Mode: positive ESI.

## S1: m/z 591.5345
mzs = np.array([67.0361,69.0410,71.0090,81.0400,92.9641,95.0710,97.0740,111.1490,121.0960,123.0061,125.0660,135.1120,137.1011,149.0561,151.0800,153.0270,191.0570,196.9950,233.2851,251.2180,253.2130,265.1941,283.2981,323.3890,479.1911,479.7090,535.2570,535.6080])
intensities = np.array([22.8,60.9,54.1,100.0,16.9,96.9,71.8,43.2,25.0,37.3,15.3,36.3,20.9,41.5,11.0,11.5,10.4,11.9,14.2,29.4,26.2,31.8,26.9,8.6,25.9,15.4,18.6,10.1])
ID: Ion formula probably C38H71O4+. Retention 25.5 min.

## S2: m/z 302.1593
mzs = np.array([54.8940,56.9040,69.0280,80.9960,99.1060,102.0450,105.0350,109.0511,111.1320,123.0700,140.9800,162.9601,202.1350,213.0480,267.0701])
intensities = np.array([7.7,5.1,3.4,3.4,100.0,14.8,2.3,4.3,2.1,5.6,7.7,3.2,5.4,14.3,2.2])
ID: Ion formula C14H24NO6+; adduct and structure open. A better scan would help confirm this. Some main peaks are unassigned, so the spectrum may be mixed. Retention 25.5 min.

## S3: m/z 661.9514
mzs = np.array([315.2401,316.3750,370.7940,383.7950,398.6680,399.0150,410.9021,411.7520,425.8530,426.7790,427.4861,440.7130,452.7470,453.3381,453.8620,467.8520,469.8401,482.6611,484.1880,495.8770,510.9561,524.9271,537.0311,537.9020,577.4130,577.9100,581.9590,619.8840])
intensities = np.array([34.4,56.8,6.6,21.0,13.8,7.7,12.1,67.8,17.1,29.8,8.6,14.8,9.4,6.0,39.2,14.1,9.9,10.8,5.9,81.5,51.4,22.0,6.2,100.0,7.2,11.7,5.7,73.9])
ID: Likely inorganic or metal-containing ion. Retention 25.6 min.

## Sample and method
Sample origin: Homo sapiens
Mass spectrometer: Orbitrap Eclipse
Study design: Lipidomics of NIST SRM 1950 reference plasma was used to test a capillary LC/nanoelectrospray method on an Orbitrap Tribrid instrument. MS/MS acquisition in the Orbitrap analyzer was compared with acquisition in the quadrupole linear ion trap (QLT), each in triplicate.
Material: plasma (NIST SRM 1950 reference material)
Method: MS/MS in quadrupole linear ion trap
Study: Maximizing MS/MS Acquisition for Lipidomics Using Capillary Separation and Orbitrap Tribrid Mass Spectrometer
Keywords: lipidomics, nanoLC, tribrid instrument
